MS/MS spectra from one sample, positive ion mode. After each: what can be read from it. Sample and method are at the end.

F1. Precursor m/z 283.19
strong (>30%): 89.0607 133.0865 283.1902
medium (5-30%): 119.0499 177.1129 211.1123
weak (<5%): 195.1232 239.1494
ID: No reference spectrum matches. Formula: undetermined. Small ions: 133.0865 C6H13O3+, 89.0607 C4H9O2+. Retention 117 s.

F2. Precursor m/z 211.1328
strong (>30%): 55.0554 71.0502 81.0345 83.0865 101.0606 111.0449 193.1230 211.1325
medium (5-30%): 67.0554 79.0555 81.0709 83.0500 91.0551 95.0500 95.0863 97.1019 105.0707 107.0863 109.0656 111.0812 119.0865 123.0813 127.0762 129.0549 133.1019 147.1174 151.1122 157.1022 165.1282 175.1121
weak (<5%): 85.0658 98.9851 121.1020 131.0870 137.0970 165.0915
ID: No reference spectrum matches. Formula: undetermined. Small ions: 147.1174 C11H15+, 111.0449 C6H7O2+, 101.0606 C5H9O2+, 83.0865 C6H11+, 81.0345 C5H5O+. Retention 123 s.

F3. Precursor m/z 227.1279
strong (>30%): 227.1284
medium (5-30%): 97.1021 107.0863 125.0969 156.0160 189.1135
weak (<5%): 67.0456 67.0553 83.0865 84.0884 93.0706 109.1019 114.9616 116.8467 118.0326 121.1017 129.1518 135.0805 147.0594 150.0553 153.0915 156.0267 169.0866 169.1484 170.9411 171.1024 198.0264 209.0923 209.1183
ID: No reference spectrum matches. Formula: undetermined. Small ions: 171.1024 C9H15O3+, 125.0969 C8H13O+, 109.1019 C8H13+, 107.0863 C8H11+, 97.1021 C7H13+. Retention 142 s.

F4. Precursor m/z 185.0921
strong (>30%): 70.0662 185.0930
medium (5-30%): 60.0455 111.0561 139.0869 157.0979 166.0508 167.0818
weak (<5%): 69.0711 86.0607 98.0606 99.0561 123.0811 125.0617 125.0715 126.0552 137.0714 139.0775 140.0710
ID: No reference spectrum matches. Formula: undetermined. Small ions: 157.0979 C7H13N2O2+, 137.0714 C7H9N2O+, 111.0561 C5H7N2O+, 99.0561 C4H7N2O+, 98.0606 C5H8NO+. Retention 156 s.

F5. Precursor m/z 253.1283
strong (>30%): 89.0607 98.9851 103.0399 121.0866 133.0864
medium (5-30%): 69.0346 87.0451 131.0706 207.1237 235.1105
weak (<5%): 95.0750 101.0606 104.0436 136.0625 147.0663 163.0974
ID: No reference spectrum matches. Formula: undetermined. Small ions: 133.0864 C6H13O3+, 131.0706 C6H11O3+, 121.0866 C5H13O3+, 103.0399 C4H7O3+, 89.0607 C4H9O2+. Retention 157 s.

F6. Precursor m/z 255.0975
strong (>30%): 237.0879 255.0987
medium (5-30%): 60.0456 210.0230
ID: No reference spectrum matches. Formula: undetermined. Retention 174 s.

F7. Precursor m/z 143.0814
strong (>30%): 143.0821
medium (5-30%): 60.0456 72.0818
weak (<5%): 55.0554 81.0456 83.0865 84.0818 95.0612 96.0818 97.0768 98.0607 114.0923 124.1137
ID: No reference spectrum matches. Formula: undetermined. Small ions: 98.0607 C5H8NO+, 97.0768 C5H9N2+, 96.0818 C6H10N+, 84.0818 C5H10N+, 81.0456 C4H5N2+. Retention 179 s.

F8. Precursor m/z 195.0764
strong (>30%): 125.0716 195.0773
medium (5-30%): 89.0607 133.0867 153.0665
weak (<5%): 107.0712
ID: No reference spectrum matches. Formula: undetermined. Small ions: 153.0665 C7H9N2O2+, 125.0716 C6H9N2O+, 89.0607 C4H9O2+. Retention 186 s.

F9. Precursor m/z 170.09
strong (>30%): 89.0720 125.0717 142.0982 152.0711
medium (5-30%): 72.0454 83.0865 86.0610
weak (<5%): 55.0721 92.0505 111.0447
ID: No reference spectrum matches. Formula: undetermined. Small ions: 89.0720 C3H9N2O+, 86.0610 C4H8NO+. Retention 211 s.

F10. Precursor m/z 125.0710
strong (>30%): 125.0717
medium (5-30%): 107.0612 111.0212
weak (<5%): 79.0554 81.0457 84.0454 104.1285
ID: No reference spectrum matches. Formula: undetermined. Small ions: 107.0612 C6H7N2+, 84.0454 C4H6NO+, 81.0457 C4H5N2+. Retention 214 s.

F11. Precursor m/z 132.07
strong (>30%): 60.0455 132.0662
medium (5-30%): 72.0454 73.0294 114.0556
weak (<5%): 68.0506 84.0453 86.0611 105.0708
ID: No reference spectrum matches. Formula: undetermined. Retention 249 s.

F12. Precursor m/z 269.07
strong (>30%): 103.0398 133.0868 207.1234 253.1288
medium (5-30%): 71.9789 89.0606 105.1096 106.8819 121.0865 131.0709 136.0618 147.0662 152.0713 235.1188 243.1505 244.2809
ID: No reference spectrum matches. Formula: undetermined. Small ions: 133.0868 C6H13O3+, 131.0709 C6H11O3+, 121.0865 C5H13O3+, 103.0398 C4H7O3+, 89.0606 C4H9O2+. Retention 305 s.

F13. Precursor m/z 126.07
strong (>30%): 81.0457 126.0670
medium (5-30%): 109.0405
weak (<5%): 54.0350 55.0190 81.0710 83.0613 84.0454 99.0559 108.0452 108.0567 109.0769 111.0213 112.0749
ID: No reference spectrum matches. Formula: undetermined. Retention 306 s.

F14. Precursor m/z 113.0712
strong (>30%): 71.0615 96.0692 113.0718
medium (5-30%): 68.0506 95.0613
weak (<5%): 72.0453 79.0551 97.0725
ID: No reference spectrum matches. Formula: undetermined. Small ions: 95.0613 C5H7N2+. Retention 314 s.

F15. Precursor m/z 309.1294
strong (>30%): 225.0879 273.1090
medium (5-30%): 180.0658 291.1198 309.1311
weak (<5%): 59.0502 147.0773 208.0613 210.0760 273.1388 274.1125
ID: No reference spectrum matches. Formula: undetermined. Retention 324 s.

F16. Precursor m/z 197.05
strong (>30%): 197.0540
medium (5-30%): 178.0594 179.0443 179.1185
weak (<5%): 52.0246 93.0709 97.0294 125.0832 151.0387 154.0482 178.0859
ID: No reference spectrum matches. Formula: undetermined. Small ions: 93.0709 C7H9+. Retention 337 s.

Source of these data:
Sample origin: Burkholderia_sp
Mass spectrometer: Q Exactive
Preparation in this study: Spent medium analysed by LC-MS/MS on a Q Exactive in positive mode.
Strain: URHA0054
Method: Q Exactive, positive mode, LC-MS/MS
Treatment: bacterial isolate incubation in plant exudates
Material: spent medium
Dataset: Avena isolates exudates uptake
